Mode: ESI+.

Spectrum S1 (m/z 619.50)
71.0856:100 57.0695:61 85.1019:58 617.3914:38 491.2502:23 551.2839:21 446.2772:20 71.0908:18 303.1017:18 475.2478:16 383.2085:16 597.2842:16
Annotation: By mass alone: 71.0856 C5H11+, 57.0695 C4H9+. Eluted at 17.5 min.

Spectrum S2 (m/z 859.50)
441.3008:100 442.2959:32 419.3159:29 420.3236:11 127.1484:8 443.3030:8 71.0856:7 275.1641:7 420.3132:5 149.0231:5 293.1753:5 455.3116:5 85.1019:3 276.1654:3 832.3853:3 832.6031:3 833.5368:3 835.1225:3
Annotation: By mass alone: 149.0231 C8H5O3+, 127.1484 C9H19+, 71.0856 C5H11+. Eluted at 17.5 min.

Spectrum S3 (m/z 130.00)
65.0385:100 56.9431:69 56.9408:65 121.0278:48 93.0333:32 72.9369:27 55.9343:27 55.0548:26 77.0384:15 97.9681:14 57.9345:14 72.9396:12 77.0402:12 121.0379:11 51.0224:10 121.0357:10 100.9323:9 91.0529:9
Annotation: Not annotated. Eluted at 17.5 min.

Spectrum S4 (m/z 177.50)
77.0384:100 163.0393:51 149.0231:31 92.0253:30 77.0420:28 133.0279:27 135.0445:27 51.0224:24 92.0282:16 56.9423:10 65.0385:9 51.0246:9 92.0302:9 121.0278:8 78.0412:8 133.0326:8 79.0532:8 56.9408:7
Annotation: No confident match or formula. Eluted at 17.5 min.

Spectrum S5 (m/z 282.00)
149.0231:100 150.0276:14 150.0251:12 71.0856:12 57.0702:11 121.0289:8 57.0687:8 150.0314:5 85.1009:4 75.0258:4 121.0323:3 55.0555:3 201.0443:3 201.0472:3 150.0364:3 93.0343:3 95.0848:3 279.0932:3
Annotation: By mass alone: 71.0856 C5H11+, 57.0702 C4H9+. Eluted at 17.5 min.

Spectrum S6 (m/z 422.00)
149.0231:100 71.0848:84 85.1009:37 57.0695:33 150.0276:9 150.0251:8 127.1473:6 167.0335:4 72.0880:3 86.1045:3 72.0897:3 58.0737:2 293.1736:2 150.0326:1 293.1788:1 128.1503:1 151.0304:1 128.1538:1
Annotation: By mass alone: 149.0231 C8H5O3+, 85.1009 C6H13+, 57.0695 C4H9+. Often a marker: 149.0231 (phthalate); isomers are possible. Eluted at 17.5 min.

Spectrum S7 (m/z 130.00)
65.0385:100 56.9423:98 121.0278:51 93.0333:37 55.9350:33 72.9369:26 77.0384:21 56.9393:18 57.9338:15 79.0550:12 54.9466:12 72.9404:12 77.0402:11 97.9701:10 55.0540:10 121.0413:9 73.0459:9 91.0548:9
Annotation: Not annotated. Eluted at 17.5 min.

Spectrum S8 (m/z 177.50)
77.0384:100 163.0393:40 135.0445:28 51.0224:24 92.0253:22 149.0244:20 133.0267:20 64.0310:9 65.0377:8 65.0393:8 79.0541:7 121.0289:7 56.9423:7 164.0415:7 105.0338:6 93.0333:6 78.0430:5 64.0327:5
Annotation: No annotation. Eluted at 17.5 min.

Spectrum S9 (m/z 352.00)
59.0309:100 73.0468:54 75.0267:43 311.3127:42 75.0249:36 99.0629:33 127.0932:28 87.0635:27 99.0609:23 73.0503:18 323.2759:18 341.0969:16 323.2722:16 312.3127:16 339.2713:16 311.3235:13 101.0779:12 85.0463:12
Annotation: Unknown. Eluted at 17.5 min.

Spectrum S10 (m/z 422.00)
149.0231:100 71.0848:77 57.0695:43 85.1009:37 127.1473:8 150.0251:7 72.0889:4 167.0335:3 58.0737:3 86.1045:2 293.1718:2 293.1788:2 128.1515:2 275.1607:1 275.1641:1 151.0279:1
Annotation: By mass alone: 149.0231 C8H5O3+, 85.1009 C6H13+, 57.0695 C4H9+. Often a marker: 149.0231 (phthalate); isomers are possible. Eluted at 17.5 min.

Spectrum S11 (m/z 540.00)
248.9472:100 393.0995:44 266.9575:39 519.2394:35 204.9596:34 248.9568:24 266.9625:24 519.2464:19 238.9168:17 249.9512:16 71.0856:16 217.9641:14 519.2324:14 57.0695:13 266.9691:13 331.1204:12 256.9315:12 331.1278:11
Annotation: By mass alone: 71.0856 C5H11+, 57.0695 C4H9+. Eluted at 17.5 min.

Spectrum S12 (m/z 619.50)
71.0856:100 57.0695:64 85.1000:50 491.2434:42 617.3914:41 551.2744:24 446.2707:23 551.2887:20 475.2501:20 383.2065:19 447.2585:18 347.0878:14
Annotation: By mass alone: 71.0856 C5H11+, 57.0695 C4H9+. Eluted at 17.5 min.

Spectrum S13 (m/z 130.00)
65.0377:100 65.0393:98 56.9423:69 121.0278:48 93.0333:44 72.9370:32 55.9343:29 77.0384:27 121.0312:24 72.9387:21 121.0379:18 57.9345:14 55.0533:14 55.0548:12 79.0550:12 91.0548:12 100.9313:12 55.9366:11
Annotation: Unknown. Eluted at 17.5 min.

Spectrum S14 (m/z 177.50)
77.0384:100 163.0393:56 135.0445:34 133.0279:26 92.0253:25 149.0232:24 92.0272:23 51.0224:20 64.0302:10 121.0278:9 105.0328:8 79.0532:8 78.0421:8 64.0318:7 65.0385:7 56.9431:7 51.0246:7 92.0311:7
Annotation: No annotation. Eluted at 17.5 min.

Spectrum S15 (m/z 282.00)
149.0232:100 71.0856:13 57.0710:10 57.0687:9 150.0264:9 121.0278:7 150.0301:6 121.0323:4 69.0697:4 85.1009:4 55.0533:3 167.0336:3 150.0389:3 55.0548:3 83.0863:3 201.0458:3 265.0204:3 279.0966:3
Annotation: By mass alone: 71.0856 C5H11+. Eluted at 17.5 min.

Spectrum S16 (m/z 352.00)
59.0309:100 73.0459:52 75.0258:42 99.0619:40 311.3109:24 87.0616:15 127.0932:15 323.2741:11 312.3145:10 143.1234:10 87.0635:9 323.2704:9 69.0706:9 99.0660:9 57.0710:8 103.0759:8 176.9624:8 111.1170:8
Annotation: By mass alone: 111.1170 C8H15+, 103.0759 C5H11O2+. Eluted at 17.5 min.

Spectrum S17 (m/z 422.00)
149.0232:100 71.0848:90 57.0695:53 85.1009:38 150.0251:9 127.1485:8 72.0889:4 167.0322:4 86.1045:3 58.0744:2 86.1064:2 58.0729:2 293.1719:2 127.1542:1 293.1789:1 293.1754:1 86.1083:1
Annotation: By mass alone: 149.0232 C8H5O3+, 127.1485 C9H19+, 85.1009 C6H13+, 57.0695 C4H9+. Often a marker: 149.0232 (phthalate); isomers are possible. Eluted at 17.5 min.

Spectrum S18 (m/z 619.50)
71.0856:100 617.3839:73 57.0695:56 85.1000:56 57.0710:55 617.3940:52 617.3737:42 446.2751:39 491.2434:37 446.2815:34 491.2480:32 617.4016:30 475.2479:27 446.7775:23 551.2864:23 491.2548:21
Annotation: By mass alone: 71.0856 C5H11+, 57.0695 C4H9+. Eluted at 17.5 min.

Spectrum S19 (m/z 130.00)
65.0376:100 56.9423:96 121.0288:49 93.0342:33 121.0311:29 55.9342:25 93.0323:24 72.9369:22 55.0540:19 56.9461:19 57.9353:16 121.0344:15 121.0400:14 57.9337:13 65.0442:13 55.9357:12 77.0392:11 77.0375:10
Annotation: No annotation. Eluted at 17.5 min.

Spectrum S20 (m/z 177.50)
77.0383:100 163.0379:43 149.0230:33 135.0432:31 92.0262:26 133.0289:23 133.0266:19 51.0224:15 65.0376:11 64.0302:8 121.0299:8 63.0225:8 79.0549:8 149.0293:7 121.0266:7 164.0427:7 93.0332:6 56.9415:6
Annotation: No confident match or formula. Eluted at 17.5 min.

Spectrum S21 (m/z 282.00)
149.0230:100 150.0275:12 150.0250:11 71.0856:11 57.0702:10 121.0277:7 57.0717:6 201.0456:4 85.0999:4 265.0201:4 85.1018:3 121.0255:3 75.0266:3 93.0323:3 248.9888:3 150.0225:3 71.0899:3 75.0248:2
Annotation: By mass alone: 71.0856 C5H11+, 57.0702 C4H9+. Eluted at 17.5 min.

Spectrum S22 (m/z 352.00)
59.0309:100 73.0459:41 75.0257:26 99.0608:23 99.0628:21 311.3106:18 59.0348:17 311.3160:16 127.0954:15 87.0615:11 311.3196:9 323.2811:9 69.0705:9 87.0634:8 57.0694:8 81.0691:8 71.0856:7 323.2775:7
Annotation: By mass alone: 71.0856 C5H11+. Eluted at 17.5 min.

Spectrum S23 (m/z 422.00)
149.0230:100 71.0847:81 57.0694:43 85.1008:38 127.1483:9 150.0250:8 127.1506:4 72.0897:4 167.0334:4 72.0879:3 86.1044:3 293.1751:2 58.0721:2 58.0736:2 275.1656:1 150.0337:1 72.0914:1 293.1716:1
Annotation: By mass alone: 149.0230 C8H5O3+, 127.1483 C9H19+, 85.1008 C6H13+. Often a marker: 149.0230 (phthalate); isomers are possible. Eluted at 17.5 min.

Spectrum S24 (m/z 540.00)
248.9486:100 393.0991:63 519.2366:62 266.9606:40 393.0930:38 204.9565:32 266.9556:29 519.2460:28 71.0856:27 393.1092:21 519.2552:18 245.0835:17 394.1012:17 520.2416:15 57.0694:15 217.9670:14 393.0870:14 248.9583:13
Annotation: By mass alone: 71.0856 C5H11+. Eluted at 17.5 min.

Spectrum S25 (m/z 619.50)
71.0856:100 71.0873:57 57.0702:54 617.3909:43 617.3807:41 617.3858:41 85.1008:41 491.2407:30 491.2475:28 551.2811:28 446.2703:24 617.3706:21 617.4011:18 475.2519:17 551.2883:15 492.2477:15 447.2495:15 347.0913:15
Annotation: By mass alone: 85.1008 C6H13+, 71.0856 C5H11+, 57.0702 C4H9+. Eluted at 17.5 min.

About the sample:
This injection: run type: blank; method: in-house method, reversed-phase LC-HRMS
Repository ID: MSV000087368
